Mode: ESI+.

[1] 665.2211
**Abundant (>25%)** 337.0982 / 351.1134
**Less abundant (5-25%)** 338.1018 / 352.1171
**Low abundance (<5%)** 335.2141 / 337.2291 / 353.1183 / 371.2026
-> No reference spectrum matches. Tentative formulas, best first: C28H42O16P+ (score 0.15, explains 92%); C30H37N2O15+ (score 0.14, explains 92%). tR 383 s.

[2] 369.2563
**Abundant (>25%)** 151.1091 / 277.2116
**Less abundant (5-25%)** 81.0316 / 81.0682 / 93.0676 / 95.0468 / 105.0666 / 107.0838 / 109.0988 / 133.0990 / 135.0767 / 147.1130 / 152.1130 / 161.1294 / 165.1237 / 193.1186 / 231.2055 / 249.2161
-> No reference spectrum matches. Formula: undetermined. Fragments with one fitting formula: 165.1237 C6H17N2O3+, 147.1130 C6H15N2O2+. tR 384 s.

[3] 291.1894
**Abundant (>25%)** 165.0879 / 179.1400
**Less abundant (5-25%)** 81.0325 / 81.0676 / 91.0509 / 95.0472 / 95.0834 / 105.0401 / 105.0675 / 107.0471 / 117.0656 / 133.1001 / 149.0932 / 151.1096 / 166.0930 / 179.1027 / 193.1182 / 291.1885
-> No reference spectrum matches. Formula: undetermined. Fragments with one fitting formula: 117.0656 C4H9N2O2+. tR 386 s.

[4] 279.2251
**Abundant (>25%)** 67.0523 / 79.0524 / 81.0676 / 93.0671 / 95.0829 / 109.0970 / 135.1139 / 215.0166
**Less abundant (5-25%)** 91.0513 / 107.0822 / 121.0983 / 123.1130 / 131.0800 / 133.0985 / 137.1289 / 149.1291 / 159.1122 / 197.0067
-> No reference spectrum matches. Formula: undetermined. tR 395 s.

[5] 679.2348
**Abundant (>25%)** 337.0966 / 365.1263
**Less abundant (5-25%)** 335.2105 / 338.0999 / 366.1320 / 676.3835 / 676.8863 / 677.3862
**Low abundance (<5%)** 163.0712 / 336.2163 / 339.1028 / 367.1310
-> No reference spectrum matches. Tentative formulas, best first: C35H39N2O10S+ (score 0.08, explains 81%). tR 399 s.

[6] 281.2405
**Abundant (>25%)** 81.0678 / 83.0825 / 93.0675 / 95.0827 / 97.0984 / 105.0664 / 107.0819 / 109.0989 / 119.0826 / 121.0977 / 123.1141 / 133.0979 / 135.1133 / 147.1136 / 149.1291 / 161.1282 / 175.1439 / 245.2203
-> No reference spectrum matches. Formula: undetermined. Precursor loses 2 H2O to 245.2203. tR 404 s.

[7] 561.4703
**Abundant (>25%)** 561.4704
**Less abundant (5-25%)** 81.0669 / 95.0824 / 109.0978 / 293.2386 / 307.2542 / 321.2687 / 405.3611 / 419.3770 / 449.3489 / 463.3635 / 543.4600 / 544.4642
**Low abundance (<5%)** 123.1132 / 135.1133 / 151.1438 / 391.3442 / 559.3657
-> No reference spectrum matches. Formula: undetermined. Precursor loses H2O to 543.4600. Fragments with one fitting formula: 135.1133 C5H15N2O2+. tR 411 s.

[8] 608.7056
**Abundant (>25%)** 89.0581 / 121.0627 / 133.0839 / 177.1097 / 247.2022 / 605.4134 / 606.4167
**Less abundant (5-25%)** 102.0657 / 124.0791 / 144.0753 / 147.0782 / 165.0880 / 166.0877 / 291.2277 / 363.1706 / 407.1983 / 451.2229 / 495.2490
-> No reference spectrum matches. Formula: undetermined. Fragments with one fitting formula: 102.0657 C3H8N3O+. tR 414 s.

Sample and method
Species: Homo sapiens
Instrument: maXis
Study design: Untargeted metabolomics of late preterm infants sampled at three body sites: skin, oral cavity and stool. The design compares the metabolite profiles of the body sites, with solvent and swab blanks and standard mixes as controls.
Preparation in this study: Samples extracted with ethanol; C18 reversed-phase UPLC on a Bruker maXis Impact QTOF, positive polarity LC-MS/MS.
Clinical group: healthy late preterm infant
Material: oral cavity swab
Method: C18 RP-UPLC maXis Impact positive mode
Repository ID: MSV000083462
